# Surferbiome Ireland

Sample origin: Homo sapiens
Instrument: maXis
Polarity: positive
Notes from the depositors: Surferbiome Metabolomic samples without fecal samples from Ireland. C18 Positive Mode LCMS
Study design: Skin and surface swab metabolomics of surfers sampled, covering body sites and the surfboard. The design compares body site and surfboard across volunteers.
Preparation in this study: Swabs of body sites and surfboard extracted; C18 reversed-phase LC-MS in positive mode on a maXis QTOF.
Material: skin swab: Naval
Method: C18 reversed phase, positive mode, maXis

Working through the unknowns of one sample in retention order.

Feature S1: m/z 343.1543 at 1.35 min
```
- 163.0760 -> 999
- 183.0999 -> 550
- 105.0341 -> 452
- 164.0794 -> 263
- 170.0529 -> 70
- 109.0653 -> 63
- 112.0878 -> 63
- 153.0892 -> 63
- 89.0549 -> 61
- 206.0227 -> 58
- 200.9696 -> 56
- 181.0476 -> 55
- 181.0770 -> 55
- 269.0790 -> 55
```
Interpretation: [M+H]+ of C20H22O5; probably Di(propylene glycol) dibenzoate, CC(COCC(C)OC(=O)c1ccccc1)OC(=O)c1ccccc1 or a near isomer. Class: Benzene and substituted derivatives. Confidence 0.74.
Peaks:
  m/z 163.0760 C10H11O2+ (C10H12O3 lost)
  m/z 109.0653 C7H9O+
  m/z 105.0341 C7H5O+
Ranked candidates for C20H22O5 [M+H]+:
  43% Di(propylene glycol) dibenzoate, CC(COCC(C)OC(=O)c1ccccc1)OC(=O)c1ccccc1
  8% 2-(2-benzoyloxypropoxy)propyl benzoate, CC(COC(=O)c1ccccc1)OCC(C)OC(=O)c1ccccc1
  7% 3-(3-benzoyloxypropoxy)propyl benzoate, O=C(OCCCOCCCOC(=O)c1ccccc1)c1ccccc1
  42% something else

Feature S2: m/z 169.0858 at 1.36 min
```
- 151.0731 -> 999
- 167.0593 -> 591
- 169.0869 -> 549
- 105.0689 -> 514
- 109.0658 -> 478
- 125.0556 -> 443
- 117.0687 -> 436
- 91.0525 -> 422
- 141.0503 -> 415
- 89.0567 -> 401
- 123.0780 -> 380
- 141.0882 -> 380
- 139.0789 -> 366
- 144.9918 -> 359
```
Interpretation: Ion formula probably C9H13O3+.

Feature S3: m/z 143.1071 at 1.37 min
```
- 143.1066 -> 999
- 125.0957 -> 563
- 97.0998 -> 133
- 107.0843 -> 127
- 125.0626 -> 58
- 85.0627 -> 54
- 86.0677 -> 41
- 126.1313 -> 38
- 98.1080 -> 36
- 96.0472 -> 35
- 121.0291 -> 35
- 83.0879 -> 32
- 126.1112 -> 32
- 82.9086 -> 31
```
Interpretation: Ion C8H15O2+, likely [M+H]+ of C8H14O2; structure open. A better scan would help confirm this. Confidence 0.75.
Peaks:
  m/z 143.1066 C8H15O2+ (precursor)
  m/z 125.0957 C8H13O+ (H2O lost)
Ranked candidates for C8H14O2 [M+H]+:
  21% CCCC1CCCC(=O)O1
  7% gamma-Octanolactone, CCCCC1CCC(=O)O1
  3% 6,7-dimethyloxepan-2-one, CC1CCCC(=O)OC1C
  69% something else

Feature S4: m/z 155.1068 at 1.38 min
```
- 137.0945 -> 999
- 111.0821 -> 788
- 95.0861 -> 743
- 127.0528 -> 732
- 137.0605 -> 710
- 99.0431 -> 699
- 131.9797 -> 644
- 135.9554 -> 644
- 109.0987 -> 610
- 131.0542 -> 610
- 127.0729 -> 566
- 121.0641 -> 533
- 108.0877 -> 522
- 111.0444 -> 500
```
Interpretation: Ion formula C9H15O2+; adduct and structure open.

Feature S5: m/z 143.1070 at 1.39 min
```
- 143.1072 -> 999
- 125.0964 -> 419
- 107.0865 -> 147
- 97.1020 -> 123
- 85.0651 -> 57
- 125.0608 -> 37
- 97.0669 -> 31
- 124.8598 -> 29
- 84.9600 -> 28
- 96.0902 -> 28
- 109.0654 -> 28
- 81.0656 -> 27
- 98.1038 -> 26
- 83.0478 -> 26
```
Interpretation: Ion formula C8H15O2+; adduct and structure open. A better scan would help confirm this. Confidence 0.98.
Peaks:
  m/z 143.1072 C8H15O2+ (precursor)
  m/z 125.0964 C8H13O+ (H2O lost)
  m/z 109.0654 C7H9O+ (CH6O lost)
  m/z 107.0865 C8H11+ (2 H2O lost)
  m/z 97.1020 C7H13+ (CH2O2 lost)
  m/z 85.0651 C5H9O+ (C3H6O lost)
Ranked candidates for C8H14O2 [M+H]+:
  21% gamma-Octanolactone, CCCCC1CCC(=O)O1
  8% CCCC1CCCC(=O)O1
  7% 4,6-dimethyloxepan-2-one, CC1COC(=O)CC(C)C1
  64% something else

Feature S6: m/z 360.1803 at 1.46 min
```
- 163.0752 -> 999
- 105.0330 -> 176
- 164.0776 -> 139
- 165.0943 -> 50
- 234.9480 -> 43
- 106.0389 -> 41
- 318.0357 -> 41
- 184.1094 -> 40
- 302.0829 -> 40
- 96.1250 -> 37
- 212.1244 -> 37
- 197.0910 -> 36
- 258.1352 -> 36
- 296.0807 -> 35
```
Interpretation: Ion formula C20H26NO5+; adduct and structure open. A better scan would help confirm this. Confidence 0.96.
Peaks:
  m/z 163.0752 C10H11O2+ (C10H15NO3 lost)
  m/z 105.0330 C7H5O+

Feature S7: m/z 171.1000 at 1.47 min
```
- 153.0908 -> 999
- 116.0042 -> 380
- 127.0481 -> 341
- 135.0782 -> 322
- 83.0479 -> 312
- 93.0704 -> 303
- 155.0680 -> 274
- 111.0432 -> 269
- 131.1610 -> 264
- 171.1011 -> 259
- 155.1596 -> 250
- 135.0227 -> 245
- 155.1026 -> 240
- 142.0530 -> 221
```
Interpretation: Mass differences fit 2 H2O to 135.0782.

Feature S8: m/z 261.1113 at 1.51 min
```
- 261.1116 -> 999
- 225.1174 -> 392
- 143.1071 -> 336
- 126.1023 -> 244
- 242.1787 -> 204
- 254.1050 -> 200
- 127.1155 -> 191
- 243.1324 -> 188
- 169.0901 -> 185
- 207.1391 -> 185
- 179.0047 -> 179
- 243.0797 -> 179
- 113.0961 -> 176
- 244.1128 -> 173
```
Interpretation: Ion formula probably C13H18NaO4+. A better scan would help confirm this. Much of the strong signal is not assigned to this ion.

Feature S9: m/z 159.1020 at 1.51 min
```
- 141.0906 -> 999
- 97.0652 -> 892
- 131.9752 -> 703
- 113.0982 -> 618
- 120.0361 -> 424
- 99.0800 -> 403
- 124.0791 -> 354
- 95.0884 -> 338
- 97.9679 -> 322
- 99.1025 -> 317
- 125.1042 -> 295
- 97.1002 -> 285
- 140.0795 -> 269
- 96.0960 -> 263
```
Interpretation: Ion formula C8H15O3+; adduct and structure open.

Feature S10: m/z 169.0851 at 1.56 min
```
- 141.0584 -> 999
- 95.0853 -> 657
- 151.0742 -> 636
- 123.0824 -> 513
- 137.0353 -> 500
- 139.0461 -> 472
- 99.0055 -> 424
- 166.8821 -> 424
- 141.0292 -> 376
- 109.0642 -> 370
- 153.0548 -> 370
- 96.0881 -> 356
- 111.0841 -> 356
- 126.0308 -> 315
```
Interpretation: Ion formula C9H13O3+; adduct and structure open. A better scan would help confirm this.

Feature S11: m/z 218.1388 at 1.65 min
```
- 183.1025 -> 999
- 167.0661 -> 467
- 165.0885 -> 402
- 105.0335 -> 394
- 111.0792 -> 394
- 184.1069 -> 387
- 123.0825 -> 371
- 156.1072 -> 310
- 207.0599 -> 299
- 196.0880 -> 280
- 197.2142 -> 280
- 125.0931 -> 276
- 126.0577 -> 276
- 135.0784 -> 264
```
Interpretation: Ion formula C10H20NO4+; adduct and structure open. Much of the strong signal is not assigned to this ion.

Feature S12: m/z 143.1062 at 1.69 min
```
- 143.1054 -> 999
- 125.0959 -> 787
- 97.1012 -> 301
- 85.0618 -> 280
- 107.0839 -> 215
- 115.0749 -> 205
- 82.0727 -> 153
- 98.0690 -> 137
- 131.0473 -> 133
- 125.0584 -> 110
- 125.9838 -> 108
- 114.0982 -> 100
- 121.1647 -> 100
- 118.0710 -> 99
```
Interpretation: Ion formula C8H15O2+; adduct and structure open. A better scan would help confirm this.

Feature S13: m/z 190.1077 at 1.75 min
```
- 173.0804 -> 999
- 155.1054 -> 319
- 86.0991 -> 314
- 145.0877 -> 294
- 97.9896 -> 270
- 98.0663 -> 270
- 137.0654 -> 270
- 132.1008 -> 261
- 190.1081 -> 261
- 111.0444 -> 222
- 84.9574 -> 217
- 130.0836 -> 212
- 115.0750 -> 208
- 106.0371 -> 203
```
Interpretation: Ion formula probably C8H16NO4+.

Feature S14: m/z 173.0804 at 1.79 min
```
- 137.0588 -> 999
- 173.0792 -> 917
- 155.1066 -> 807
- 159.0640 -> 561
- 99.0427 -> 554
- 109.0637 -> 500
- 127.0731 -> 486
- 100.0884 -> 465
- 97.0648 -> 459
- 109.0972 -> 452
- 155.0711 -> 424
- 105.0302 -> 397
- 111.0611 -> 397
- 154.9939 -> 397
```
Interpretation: Mass differences fit 2 H2O to 137.0588, CH2O2 + H2O to 109.0637. Fragments with one fitting formula: 155.0711 C8H11O3+.

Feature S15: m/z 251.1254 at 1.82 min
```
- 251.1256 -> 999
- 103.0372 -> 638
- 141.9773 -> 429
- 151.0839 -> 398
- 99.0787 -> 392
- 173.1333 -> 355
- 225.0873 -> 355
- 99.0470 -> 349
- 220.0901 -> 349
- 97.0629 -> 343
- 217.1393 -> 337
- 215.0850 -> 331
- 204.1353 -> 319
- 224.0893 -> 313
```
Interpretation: Ion formula probably C12H20NaO4+. A better scan would help confirm this. Much of the strong signal is not assigned to this ion.

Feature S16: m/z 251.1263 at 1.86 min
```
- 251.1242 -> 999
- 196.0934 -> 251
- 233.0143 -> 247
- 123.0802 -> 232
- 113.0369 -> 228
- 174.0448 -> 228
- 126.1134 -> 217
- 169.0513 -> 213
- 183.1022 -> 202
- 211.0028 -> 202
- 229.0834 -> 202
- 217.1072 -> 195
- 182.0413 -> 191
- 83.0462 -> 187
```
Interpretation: Ion formula probably C12H20NaO4+. A better scan would help confirm this. Much of the strong signal is not assigned to this ion.

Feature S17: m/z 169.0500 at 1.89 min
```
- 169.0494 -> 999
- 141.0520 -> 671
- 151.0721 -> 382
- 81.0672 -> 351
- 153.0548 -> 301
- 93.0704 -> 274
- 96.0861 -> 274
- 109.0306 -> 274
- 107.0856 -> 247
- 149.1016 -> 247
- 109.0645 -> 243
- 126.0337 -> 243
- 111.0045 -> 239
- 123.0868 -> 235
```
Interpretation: Ion formula probably C8H9O4+. Much of the strong signal is not assigned to this ion.

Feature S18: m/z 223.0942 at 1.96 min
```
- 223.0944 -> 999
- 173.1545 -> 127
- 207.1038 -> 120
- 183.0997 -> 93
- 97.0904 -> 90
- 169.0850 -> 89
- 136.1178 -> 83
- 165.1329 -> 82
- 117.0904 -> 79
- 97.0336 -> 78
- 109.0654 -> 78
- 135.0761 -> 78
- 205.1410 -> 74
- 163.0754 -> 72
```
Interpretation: Ion formula probably C10H16NaO4+. A better scan would help confirm this.

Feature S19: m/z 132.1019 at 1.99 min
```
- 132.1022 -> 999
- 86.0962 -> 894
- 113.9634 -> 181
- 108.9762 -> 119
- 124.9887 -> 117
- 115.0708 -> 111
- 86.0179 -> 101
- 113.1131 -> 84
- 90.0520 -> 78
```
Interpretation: Ion C6H14NO2+, likely [M+H]+ of C6H13NO2; structure open. Class: Carboxylic acids and derivatives. A better scan would help confirm this. Confidence 0.92.
Peaks:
  m/z 132.1022 C6H14NO2+ (precursor)
  m/z 86.0962 C5H12N+ (CH2O2 lost)
Ranked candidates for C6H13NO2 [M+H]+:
  41% Leucine, CC(C)CC(N)C(=O)O
  9% Isoleucine, CCC(C)C(N)C(=O)O
  50% something else

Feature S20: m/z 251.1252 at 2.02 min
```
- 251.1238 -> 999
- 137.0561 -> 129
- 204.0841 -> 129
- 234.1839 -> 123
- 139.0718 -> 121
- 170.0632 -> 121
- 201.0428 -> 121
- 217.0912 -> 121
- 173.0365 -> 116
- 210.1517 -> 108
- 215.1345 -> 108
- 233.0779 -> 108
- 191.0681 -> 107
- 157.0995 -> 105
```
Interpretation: Ion formula probably C12H20NaO4+. This ion alone may not settle the call.

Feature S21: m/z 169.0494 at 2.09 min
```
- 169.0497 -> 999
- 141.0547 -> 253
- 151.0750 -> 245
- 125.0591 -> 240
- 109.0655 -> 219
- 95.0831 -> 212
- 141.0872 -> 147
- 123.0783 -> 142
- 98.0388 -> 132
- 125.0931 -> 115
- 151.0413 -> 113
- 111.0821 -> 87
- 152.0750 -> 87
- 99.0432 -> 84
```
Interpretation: Ion formula probably C8H9O4+.

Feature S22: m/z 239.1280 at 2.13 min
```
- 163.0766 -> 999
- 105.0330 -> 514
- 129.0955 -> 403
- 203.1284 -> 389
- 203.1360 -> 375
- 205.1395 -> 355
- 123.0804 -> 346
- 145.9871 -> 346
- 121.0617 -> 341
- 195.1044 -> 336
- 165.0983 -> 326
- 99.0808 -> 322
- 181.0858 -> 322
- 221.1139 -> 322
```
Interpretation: Mass differences fit H2S to 205.1395. Fragments with one fitting formula: 99.0808 C6H11O+.

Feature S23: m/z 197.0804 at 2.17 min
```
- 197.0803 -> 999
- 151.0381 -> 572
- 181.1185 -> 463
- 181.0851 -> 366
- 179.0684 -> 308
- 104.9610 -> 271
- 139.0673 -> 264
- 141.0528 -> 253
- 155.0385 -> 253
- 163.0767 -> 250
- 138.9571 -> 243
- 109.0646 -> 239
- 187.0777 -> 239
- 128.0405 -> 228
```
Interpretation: Ion formula probably C10H13O4+. Much of the strong signal is not assigned to this ion.

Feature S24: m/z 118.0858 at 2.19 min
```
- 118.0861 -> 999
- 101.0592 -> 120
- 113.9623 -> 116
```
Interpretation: Ion formula probably C5H12NO2+. A better scan would help confirm this. Confidence 0.67.
Peaks:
  m/z 118.0861 C5H12NO2+ (precursor)
  m/z 101.0592 C5H9O2+ (NH3 lost)

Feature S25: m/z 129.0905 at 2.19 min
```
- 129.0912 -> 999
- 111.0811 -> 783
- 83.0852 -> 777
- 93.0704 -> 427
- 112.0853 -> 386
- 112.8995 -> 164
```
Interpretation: Ion C7H13O2+, likely [M+H]+ of C7H12O2; structure open. A better scan would help confirm this. Confidence 0.77.
Peaks:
  m/z 129.0912 C7H13O2+ (precursor)
  m/z 111.0811 C7H11O+ (H2O lost)
  m/z 93.0704 C7H9+ (2 H2O lost)
  m/z 83.0852 C6H11+ (CH2O2 lost)
Ranked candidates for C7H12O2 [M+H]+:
  12% Cyclohexanecarboxylic acid, O=C(O)C1CCCCC1
  88% something else

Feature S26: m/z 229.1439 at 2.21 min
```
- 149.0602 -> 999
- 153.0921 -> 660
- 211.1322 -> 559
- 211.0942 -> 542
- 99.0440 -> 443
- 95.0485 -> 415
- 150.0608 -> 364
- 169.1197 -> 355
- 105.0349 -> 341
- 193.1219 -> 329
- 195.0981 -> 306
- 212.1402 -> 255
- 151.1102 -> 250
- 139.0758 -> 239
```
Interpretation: Ion C12H21O4+, likely [M+H]+ of C12H20O4; structure open.

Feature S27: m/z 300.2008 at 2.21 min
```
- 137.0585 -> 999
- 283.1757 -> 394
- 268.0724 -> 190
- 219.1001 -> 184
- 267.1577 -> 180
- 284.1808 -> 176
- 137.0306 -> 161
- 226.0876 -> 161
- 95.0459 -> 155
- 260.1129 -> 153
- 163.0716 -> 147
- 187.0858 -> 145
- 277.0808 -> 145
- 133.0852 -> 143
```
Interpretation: Ion formula probably C12H30NO7+. This spectrum alone may not be enough to confirm it. Much of the strong signal is not assigned to this ion.

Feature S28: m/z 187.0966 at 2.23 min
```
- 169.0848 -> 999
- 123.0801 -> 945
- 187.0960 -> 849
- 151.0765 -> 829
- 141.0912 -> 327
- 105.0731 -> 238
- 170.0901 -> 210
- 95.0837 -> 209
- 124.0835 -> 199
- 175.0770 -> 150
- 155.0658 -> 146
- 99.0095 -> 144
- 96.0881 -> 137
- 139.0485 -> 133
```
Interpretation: Ion C9H15O4+, likely [M+H]+ of C9H14O4; structure open.

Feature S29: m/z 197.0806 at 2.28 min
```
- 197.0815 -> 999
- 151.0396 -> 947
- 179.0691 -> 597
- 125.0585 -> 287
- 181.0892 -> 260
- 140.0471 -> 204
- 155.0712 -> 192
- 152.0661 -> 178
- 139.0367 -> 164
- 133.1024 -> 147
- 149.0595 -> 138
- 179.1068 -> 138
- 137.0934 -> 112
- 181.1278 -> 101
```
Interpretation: Ion formula C10H13O4+; adduct and structure open. A better scan would help confirm this.
